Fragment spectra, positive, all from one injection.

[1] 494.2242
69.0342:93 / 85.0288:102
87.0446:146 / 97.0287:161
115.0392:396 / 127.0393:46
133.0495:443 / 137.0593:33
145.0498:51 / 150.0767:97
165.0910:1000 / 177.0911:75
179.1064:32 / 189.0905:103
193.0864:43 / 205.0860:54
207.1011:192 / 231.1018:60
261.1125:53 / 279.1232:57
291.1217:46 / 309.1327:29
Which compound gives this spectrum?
Tentative composition C25H33N3NaO6+. This ion alone may not settle the call. Confidence 0.72. tR 3.8 min.
Annotated peaks: 279.1232 C15H19O5+; 261.1125 C15H17O4+; 231.1018 C14H15O3+; 207.1011 C12H15O3+; 205.0860 C12H13O3+; 193.0864 C11H13O3+; 189.0905 C12H13O2+; 177.0911 C11H13O2+; 165.0910 C10H13O2+; 150.0767 C5H12NO4+; 145.0498 C6H9O4+; 133.0495 C5H9O4+; 127.0393 C6H7O3+; 115.0392 C5H7O3+; 97.0287 C5H5O2+; 87.0446 C4H7O2+; 85.0288 C4H5O2+; 69.0342 C4H5O+

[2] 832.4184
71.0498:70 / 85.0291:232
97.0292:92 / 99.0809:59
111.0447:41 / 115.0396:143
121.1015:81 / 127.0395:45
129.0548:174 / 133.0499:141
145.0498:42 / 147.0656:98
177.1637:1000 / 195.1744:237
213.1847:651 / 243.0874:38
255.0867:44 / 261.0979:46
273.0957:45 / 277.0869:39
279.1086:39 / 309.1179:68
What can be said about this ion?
Fragments with one fitting formula: 129.0548 C6H9O3+, 121.1015 C9H13+, 115.0396 C5H7O3+, 99.0809 C6H11O+, 97.0292 C5H5O2+, 85.0291 C4H5O2+, 71.0498 C4H7O+. tR 3.9 min.

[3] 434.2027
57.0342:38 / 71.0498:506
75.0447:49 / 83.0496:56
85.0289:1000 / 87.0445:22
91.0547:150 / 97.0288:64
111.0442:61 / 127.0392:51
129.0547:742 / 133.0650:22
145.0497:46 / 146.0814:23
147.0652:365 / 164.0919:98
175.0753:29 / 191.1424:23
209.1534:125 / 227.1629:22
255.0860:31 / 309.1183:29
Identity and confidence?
Tentatively CC1OC(OC2C(OCc3ccccc3)OC(CO)C(O)C2O)C(O)C(O)C1O or a related isomer (C19H28O10, [M+NH4]+). Confidence 0.52. tR 3.9 min.
Ranked candidates for C19H28O10 [M+NH4]+: 15% hydrangeifolin I, CC1OC(OCC2OC(OCc3ccccc3)C(O)C(O)C2O)C(O)C(O)C1O; 12% CC1OC(OC2C(OCc3ccccc3)OC(CO)C(O)C2O)C(O)C(O)C1O; 73% not listed
Annotated peaks: 209.1534 C13H21O2+; 164.0919 C6H14NO4+; 147.0652 C6H11O4+; 145.0497 C6H9O4+; 129.0547 C6H9O3+; 127.0392 C6H7O3+; 111.0442 C6H7O2+; 97.0288 C5H5O2+; 91.0547 C7H7+; 85.0289 C4H5O2+; 83.0496 C5H7O+; 75.0447 C3H7O2+; 71.0498 C4H7O+

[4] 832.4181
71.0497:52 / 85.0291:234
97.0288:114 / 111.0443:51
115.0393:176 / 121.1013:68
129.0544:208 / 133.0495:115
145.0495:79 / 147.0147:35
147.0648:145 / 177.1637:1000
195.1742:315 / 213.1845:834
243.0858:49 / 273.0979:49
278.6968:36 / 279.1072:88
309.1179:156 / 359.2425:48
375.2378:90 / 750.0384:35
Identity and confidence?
Fragments with one fitting formula: 121.1013 C9H13+, 115.0393 C5H7O3+, 111.0443 C6H7O2+, 97.0288 C5H5O2+, 85.0291 C4H5O2+, 71.0497 C4H7O+. tR 3.9 min.

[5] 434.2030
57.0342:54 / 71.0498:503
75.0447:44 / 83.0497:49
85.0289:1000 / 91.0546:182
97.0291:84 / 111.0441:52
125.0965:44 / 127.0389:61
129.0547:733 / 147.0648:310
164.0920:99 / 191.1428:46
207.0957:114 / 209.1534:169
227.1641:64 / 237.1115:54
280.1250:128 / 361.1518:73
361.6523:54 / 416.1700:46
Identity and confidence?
Tentatively CC1OC(OC2C(OCc3ccccc3)OC(CO)C(O)C2O)C(O)C(O)C1O or a related isomer (C19H28O10, [M+NH4]+). Confidence 0.52. tR 3.9 min.
Ranked candidates for C19H28O10 [M+NH4]+: 15% hydrangeifolin I, CC1OC(OCC2OC(OCc3ccccc3)C(O)C(O)C2O)C(O)C(O)C1O; 12% CC1OC(OC2C(OCc3ccccc3)OC(CO)C(O)C2O)C(O)C(O)C1O; 73% not listed
Annotated peaks: 237.1115 C13H17O4+ loss of C6H15NO6; 227.1641 C13H23O3+; 209.1534 C13H21O2+; 191.1428 C13H19O+; 164.0920 C6H14NO4+; 147.0648 C6H11O4+; 129.0547 C6H9O3+; 127.0389 C6H7O3+; 125.0965 C8H13O+; 111.0441 C6H7O2+; 97.0291 C5H5O2+; 91.0546 C7H7+; 85.0289 C4H5O2+; 83.0497 C5H7O+; 75.0447 C3H7O2+; 71.0498 C4H7O+; 57.0342 C3H5O+

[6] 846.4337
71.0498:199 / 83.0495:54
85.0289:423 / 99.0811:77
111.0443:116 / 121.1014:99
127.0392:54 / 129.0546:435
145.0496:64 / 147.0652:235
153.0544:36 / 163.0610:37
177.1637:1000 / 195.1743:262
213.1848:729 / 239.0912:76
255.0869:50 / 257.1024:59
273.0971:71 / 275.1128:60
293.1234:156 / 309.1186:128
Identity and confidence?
Fragments with one fitting formula: 127.0392 C6H7O3+, 121.1014 C9H13+, 111.0443 C6H7O2+, 99.0811 C6H11O+, 85.0289 C4H5O2+, 83.0495 C5H7O+, 71.0498 C4H7O+. tR 3.9 min.

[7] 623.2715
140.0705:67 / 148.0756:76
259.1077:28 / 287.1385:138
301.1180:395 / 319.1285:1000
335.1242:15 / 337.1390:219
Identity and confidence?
Candidate ion formulas, none certain: C35H38F3N2O5+ (score 0.42, explains 100%). tR 4.0 min.

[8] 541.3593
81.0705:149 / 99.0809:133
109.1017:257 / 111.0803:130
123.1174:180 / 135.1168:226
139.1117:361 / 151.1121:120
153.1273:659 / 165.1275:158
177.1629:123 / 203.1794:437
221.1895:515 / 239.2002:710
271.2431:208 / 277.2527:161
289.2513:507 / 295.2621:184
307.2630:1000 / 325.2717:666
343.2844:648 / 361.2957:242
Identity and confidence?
Tentative composition C26H53O11+. Confidence 0.59. tR 4.1 min.
Annotated peaks: 361.2957 C20H41O5+ loss of C6H12O6; 343.2844 C20H39O4+ loss of C6H14O7; 295.2621 C19H35O2+; 277.2527 C19H33O+; 271.2431 C20H31+; 239.2002 C15H27O2+; 221.1895 C15H25O+; 203.1794 C15H23+; 165.1275 C11H17O+; 153.1273 C10H17O+; 151.1121 C10H15O+; 139.1117 C9H15O+; 135.1168 C10H15+; 123.1174 C9H15+; 111.0803 C7H11O+; 109.1017 C8H13+; 99.0809 C6H11O+; 81.0705 C6H9+

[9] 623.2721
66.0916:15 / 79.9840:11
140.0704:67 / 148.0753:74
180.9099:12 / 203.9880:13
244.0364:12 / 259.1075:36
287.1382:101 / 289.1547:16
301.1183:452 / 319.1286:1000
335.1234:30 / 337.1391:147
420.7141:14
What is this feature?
Tentative composition C32H39N4O9+. This scan alone may not settle the call. Confidence 0.72. tR 4.1 min.
Annotated peaks: 337.1391 C16H21N2O6+; 319.1286 C16H19N2O5+; 301.1183 C16H17N2O4+; 287.1382 C16H19N2O3+; 148.0753 C9H10NO+; 140.0704 C7H10NO2+

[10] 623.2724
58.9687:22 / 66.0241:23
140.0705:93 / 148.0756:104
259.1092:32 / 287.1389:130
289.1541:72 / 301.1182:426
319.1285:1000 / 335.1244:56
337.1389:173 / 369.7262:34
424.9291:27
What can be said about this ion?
Tentative composition C32H39N4O9+. This scan alone may not settle the call. Confidence 0.70. tR 4.1 min.
Annotated peaks: 337.1389 C16H21N2O6+; 335.1244 C16H19N2O6+; 319.1285 C16H19N2O5+; 301.1182 C16H17N2O4+; 289.1541 C16H21N2O3+; 287.1389 C16H19N2O3+; 148.0756 C9H10NO+; 140.0705 C7H10NO2+

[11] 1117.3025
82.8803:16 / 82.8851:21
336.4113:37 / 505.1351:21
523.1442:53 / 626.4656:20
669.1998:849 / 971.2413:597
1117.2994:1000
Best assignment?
Ion C49H58NaO28+, likely [M+Na]+ of C49H58O28; structure open. This ion alone may not settle the call. Confidence 0.90. tR 4.1 min.
Annotated peaks: 1117.2994 precursor; 971.2413 C43H48NaO24+ loss of C6H10O4

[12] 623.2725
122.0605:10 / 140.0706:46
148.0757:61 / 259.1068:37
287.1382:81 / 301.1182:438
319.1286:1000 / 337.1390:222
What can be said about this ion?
Tentative composition C32H39N4O9+. This scan alone may not settle the call. Confidence 0.70. tR 4.1 min.
Annotated peaks: 337.1390 C16H21N2O6+; 319.1286 C16H19N2O5+; 301.1182 C16H17N2O4+; 287.1382 C16H19N2O3+; 148.0757 C9H10NO+; 140.0706 C7H10NO2+

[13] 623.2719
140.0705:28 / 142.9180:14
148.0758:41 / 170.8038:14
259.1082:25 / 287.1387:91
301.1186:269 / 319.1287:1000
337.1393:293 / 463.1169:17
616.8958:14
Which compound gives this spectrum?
Tentative composition C32H39N4O9+. This scan alone may not settle the call. Confidence 0.72. tR 4.1 min.
Annotated peaks: 337.1393 C16H21N2O6+; 319.1287 C16H19N2O5+; 301.1186 C16H17N2O4+; 287.1387 C16H19N2O3+; 148.0758 C9H10NO+

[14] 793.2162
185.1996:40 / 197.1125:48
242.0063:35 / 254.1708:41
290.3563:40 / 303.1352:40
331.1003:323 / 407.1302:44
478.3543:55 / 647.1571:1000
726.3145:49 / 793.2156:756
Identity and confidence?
Tentative composition C34H42NaO20+. Class: Flavonoids. Confidence 0.84. tR 4.2 min.
Ranked candidates for C34H42O20 [M+Na]+: 12% COc1cc(-c2oc3cc(OC4OC(COC5OC(C)C(O)C(O)C5O)C(O)C(O)C4O)cc(O)c3c(=O)c2OC2OC(C)C(O)C(O)C2O)ccc1O; 88% not listed
Annotated peaks: 793.2156 precursor; 647.1571 C28H32NaO16+ loss of C6H10O4; 331.1003 C12H20NaO9+

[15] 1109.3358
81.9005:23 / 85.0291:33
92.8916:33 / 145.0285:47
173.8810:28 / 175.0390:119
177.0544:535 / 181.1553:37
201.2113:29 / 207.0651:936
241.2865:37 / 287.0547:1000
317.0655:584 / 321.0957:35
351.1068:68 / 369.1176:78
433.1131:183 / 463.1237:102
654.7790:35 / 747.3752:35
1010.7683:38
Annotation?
Ion C50H61O28+, likely [M+H]+ of C50H60O28; structure open. Confidence 0.88. tR 4.2 min.
Ranked candidates for C50H60O28 [M+H]+: 4% COc1cc(C=CC(=O)OCC2OC(OC3C(Oc4c(-c5ccc(O)cc5)oc5cc(OC6OC(C)C(O)C(O)C6O)cc(O)c5c4=O)OC(COC4OC(C)C(O)C(O)C4O)C(O)C3O)C(O)C(O)C2O)cc(OC)c1O (in silico); 3% COc1cc(C=CC(=O)OCC2OC(Oc3cc(O)c4c(=O)c(OC5OC(COC6OC(C)C(O)C(O)C6O)C(O)C(O)C5OC5OC(C)C(O)C(O)C5O)c(-c5ccc(O)cc5)oc4c3)C(O)C(O)C2O)cc(OC)c1O (in silico); 3% COc1cc(C=CC(=O)OCC2OC(OCC3OC(Oc4c(-c5ccc(O)cc5)oc5cc(OC6OC(C)C(O)C(O)C6O)cc(O)c5c4=O)C(OC4OC(C)C(O)C(O)C4O)C(O)C3O)C(O)C(O)C2O)cc(OC)c1O (in silico); 90% not listed
Annotated peaks: 463.1237 C22H23O11+; 433.1131 C21H21O10+; 369.1176 C17H21O9+; 351.1068 C17H19O8+; 317.0655 C16H13O7+; 287.0547 C15H11O6+; 207.0651 C11H11O4+; 177.0544 C10H9O3+; 175.0390 C10H7O3+; 145.0285 C9H5O2+

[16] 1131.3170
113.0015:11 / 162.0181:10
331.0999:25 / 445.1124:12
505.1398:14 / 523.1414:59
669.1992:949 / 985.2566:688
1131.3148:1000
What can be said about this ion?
Ion C50H60NaO28+, likely [M+Na]+ of C50H60O28; structure open. This ion alone may not settle the call. Confidence 0.86. tR 4.2 min.
Annotated peaks: 1131.3148 precursor; 985.2566 C44H50NaO24+ loss of C6H10O4

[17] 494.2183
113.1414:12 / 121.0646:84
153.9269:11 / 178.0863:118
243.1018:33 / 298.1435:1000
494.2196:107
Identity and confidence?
Candidate ion formulas, none certain: C28H32NO7+ (score 0.69, explains 89%); C23H37NNaO7S+ (score 0.12, explains 89%). Assuming C28H32NO7+: fragments: 298.1435 C18H20NO3+, 178.0863 C10H12NO2+, 121.0646 C8H9O+. tR 4.3 min.

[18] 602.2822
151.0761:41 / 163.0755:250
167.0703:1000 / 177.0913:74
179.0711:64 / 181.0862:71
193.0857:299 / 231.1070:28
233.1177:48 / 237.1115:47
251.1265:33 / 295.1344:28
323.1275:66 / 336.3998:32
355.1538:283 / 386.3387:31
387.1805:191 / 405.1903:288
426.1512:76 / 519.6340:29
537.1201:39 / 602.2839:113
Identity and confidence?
Tentatively COc1cc(CC(CO)C(COC2OC(CO)C(O)C(O)C2O)Cc2cc(OC)c(O)c(OC)c2)cc(OC)c1O or a related isomer (C28H40O13, [M+NH4]+). Class: Lignan glycosides. Confidence 0.51. tR 4.3 min.
Ranked candidates for C28H40O13 [M+NH4]+: 23% COc1cc(CC(CO)C(COC2OC(CO)C(O)C(O)C2O)Cc2cc(OC)c(O)c(OC)c2)cc(OC)c1O; 4% COCC(Cc1cc(OC)c(O)c(OC)c1)C(COC1OC(CO)C(O)C(O)C1O)Cc1cc(O)c(O)c(OC)c1; 3% COc1cc(CC(CO)C(CO)Cc2cc(OC)c(OC3OC(CO)C(O)C(O)C3O)c(OC)c2)cc(OC)c1O; 70% not listed
Annotated peaks: 602.2839 precursor; 405.1903 C22H29O7+ loss of C6H15NO6; 323.1275 C20H19O4+; 237.1115 C13H17O4+; 233.1177 C14H17O3+; 193.0857 C11H13O3+; 181.0862 C10H13O3+; 179.0711 C10H11O3+; 177.0913 C11H13O2+; 167.0703 C9H11O3+; 163.0755 C10H11O2+; 151.0761 C9H11O2+

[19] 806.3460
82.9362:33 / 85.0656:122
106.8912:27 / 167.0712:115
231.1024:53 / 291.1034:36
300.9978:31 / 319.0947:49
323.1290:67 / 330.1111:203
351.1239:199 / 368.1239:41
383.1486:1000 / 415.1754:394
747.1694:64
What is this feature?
Fragments with one fitting formula: 167.0712 C9H11O3+, 85.0656 C5H9O+. tR 4.3 min.

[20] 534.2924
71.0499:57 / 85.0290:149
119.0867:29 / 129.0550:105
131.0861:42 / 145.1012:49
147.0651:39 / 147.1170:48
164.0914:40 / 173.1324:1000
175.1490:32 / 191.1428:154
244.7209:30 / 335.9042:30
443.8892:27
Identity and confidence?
Candidate ion formulas, none certain: C25H44NO11+ (score 0.48, explains 84%). Fragments with one fitting formula: 173.1324 C13H17+, 129.0550 C6H9O3+, 85.0290 C4H5O2+, 71.0499 C4H7O+. tR 4.4 min.

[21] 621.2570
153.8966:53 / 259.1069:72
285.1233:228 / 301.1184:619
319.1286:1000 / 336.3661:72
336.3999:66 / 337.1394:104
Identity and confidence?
Candidate ion formulas, none certain: C30H42N2O10P+ (score 0.58, explains 79%); C35H38N2NaO7+ (score 0.09, explains 79%). Assuming C30H42N2O10P+: fragments: 337.1394 C16H21N2O6+, 319.1286 C16H19N2O5+, 301.1184 C16H17N2O4+, 285.1233 C16H17N2O3+. tR 4.4 min.

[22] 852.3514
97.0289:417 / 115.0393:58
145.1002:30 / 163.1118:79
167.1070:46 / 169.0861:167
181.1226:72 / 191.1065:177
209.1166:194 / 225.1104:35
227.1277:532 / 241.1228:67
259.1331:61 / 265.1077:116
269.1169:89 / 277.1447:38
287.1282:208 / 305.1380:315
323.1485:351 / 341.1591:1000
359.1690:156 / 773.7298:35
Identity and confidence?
Fragments with one fitting formula: 115.0393 C5H7O3+, 97.0289 C5H5O2+. tR 4.5 min.

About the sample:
Source: Cereus peruvianus
Mass spectrometer: Orbitrap Fusion
Sample: setting: botanical garden, adult live plants; material: leaf
Dataset: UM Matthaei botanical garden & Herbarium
